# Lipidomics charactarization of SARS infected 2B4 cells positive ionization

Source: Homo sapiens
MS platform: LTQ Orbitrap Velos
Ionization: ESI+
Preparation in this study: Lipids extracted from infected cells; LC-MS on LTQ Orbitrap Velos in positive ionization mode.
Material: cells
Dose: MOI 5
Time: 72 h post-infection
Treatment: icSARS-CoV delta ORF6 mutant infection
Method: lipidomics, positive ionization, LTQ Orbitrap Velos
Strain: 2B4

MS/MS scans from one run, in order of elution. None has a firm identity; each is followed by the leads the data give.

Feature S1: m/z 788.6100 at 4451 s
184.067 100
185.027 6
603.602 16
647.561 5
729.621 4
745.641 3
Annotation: Tentative composition C44H87NO8P+. A better scan would help confirm this. Much of the strong signal is not assigned to this ion.

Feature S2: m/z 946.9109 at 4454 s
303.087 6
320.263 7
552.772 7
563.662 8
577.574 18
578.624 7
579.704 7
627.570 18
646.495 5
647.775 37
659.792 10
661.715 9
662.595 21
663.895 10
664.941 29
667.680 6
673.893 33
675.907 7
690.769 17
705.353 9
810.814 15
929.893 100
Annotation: Tentative composition C61H120NO5+.

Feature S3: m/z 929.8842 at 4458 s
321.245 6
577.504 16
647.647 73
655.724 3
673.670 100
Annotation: Tentative composition C61H117O5+. A better scan would help confirm this.
